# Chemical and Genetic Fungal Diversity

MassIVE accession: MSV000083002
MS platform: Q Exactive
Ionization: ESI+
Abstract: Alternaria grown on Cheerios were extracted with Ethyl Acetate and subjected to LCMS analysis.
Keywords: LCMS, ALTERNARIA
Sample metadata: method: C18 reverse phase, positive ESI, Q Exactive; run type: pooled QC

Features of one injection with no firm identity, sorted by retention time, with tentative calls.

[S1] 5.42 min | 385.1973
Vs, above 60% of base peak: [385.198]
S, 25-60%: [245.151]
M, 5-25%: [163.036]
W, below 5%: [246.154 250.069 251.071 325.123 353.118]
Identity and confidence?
C21H30NaO5+; most likely C21H30O5 as [M+Na]+. No structure assigned. (p = 0.72).
Structure candidates for C21H30O5 [M+Na]+, most likely first: Talarolutin A, CC1CC(=O)C2=C(O1)OC1(C)CCC3C(C)(C)C(O)CC(=O)C3(C)C1C2 (0.06); CC1CC(=O)C2=C(O1)OC1(C)CCC3(O)C(C)(C)CCC(=O)C3(C)C1C2 (0.04); something else (0.90)

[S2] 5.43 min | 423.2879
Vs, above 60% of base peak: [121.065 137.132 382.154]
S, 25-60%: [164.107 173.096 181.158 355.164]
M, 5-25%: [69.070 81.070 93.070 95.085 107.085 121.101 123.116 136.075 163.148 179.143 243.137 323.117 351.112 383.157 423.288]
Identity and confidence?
Ion formula probably C28H39O3+. This scan alone may not settle the call. (p = 0.76)

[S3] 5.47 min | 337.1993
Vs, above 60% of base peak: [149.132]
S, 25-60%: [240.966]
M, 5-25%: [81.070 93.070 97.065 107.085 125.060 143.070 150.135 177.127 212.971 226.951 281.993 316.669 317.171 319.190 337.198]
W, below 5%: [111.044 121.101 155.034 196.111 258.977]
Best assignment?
C19H29O5+; most likely C19H28O5 as [M+H]+. No structure assigned. (p = 0.77)

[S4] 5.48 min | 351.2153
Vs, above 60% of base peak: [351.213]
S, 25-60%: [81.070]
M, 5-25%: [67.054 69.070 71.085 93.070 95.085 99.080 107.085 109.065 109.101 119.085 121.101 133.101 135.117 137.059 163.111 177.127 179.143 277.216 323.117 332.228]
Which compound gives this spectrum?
Precursor loses C2H2O3 to 277.216. Fragments with one fitting formula: 121.101 C9H13+, 109.101 C8H13+, 107.085 C8H11+, 99.080 C6H11O+, 95.085 C7H11+, 93.070 C7H9+, 81.070 C6H9+, 67.054 C5H7+. Formula candidates: C20H31O5+ 0.83. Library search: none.

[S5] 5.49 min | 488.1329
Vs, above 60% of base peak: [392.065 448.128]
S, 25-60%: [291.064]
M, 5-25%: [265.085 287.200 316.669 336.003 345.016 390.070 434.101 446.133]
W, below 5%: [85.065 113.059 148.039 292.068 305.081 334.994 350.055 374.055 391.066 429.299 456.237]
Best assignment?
Ion formula probably C27H22NO8+. (p = 0.77)

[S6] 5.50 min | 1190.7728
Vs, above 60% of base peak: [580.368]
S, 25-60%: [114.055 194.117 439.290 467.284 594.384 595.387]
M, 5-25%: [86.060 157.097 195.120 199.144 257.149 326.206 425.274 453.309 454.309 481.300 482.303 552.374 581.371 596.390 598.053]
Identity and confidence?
Fragments with one fitting formula: 157.097 C7H13N2O2+, 114.055 C5H8NO2+, 86.060 C4H8NO+. No formula scored well. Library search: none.

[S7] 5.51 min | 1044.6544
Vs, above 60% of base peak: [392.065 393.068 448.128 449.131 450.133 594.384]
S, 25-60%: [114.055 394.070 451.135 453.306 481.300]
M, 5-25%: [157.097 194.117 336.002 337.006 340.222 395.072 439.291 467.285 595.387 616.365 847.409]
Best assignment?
Ion formula probably C52H91N7NaO13+. (p = 0.59)

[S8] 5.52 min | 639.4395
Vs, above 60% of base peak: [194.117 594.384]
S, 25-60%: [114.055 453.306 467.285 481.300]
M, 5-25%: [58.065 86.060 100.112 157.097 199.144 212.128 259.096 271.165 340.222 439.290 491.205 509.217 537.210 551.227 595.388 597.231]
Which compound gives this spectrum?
Fragments with one fitting formula: 157.097 C7H13N2O2+, 114.055 C5H8NO2+, 100.112 C6H14N+, 86.060 C4H8NO+, 58.065 C3H8N+. No formula scored well. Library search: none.

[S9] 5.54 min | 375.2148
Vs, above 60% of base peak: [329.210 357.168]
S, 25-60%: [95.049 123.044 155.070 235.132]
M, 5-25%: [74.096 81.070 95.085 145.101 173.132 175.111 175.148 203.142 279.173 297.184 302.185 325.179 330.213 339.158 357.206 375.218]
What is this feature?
Precursor loses CH2O2 to 329.210. C22H31O5+; most likely C22H30O5 as [M+H]+. No structure assigned. Likely class: Prenol lipids. (p = 0.89)

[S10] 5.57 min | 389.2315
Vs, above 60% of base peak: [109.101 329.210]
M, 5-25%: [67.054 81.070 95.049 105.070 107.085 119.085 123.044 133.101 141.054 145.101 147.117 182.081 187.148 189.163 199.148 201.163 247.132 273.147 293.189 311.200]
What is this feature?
Precursor loses C2H4O2 to 329.210. C23H33O5+; most likely C23H32O5 as [M+H]+. No structure assigned. Likely class: Prenol lipids. (p = 0.82)

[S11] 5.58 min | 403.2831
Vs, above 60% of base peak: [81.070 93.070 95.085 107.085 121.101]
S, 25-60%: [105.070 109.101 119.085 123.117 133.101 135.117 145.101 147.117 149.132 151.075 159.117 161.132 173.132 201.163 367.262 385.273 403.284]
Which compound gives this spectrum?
Precursor loses H2O to 385.273, 2 H2O to 367.262. [M+H]+ of C25H38O4; best candidate, uncertain: terpestacin, CC1=CCC2(C)C(=O)C(O)=C(C(C)CO)C2CC=C(C)C(O)CCC(C)=CCC1. (p = 0.51).
Structure candidates for C25H38O4 [M+H]+, most likely first: terpestacin, CC1=CCC2(C)C(=O)C(O)=C(C(C)CO)C2CC=C(C)C(O)CCC(C)=CCC1 (0.51); something else (0.49)

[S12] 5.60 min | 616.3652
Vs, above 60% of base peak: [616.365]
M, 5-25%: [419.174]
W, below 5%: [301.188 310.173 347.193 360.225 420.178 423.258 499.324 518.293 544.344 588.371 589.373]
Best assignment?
Precursor loses CO to 588.371. C30H51N5NaO7+; most likely C30H51N5O7 as [M+Na]+. No structure assigned.

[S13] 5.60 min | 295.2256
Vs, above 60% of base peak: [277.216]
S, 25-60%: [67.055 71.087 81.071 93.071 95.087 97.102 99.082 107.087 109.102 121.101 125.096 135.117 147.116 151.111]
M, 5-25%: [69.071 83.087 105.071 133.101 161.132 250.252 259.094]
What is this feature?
Precursor loses H2O to 277.216. The ion is C18H31O3+. This scan alone may not settle the call.

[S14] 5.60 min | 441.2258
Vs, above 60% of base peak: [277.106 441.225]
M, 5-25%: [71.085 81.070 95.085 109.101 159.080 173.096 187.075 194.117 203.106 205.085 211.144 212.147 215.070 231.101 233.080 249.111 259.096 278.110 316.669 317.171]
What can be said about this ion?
C26H33O6+; most likely C26H32O6 as [M+H]+. No structure assigned. (p = 0.73)

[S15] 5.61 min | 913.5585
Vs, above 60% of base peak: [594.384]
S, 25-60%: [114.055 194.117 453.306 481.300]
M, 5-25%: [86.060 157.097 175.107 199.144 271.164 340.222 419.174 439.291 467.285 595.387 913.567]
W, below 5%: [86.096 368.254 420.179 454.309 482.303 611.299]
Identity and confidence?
Fragments with one fitting formula: 157.097 C7H13N2O2+, 114.055 C5H8NO2+, 86.060 C4H8NO+. No formula scored well. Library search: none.

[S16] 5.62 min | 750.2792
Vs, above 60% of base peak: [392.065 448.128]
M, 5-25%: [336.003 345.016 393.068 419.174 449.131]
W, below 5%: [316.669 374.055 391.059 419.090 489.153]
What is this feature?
Formula candidates: C32H48NO19+ 0.81. Top candidate: [M+NH4]+ of C32H44O19. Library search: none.

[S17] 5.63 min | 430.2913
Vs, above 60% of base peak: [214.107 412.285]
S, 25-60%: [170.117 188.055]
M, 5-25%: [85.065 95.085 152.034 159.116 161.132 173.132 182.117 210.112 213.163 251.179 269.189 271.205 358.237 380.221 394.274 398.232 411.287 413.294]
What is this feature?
Fragments with one fitting formula: 173.132 C13H17+, 170.117 C9H16NO2+, 161.132 C12H17+, 159.116 C12H15+, 95.085 C7H11+, 85.065 C5H9O+. No formula scored well. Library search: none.

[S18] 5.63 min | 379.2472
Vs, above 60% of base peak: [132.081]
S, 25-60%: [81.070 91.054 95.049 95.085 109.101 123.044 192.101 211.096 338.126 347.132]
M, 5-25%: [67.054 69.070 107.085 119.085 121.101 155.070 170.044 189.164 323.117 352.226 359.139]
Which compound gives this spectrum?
C22H35O5+; most likely C22H34O5 as [M+H]+. No structure assigned. Likely class: Prenol lipids. (p = 0.90)

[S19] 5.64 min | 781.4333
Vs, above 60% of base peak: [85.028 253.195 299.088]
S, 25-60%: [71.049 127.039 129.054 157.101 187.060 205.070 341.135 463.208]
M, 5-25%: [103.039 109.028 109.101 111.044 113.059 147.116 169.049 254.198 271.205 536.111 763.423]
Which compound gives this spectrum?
Precursor loses H2O to 763.423. C41H65O14+; most likely C41H64O14 as [M+H]+. No structure assigned. Likely class: Steroids and steroid derivatives. (p = 0.79)

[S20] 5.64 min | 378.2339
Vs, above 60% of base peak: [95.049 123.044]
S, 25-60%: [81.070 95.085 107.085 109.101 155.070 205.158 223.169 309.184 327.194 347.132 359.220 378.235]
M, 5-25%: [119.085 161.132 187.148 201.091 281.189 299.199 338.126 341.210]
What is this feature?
Fragments with one fitting formula: 155.070 C8H11O3+, 123.044 C7H7O2+, 119.085 C9H11+, 109.101 C8H13+, 107.085 C8H11+, 95.085 C7H11+, 95.049 C6H7O+, 81.070 C6H9+. No formula scored well. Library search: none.

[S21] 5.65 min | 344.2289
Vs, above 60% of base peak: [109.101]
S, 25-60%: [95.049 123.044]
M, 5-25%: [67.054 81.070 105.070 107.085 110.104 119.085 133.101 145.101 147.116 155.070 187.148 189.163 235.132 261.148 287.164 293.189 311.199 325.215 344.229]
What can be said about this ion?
The ion is C22H31O3+. The selected precursor is its M+1 isotope peak. (p = 0.93)

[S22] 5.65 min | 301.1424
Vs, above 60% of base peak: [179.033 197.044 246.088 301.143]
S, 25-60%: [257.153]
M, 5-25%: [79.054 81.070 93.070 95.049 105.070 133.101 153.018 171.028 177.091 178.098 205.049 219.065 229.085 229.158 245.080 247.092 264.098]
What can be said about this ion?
Precursor loses CO2 to 257.153, C4H8 to 245.080. Ion formula probably C18H21O4+. (p = 0.78)
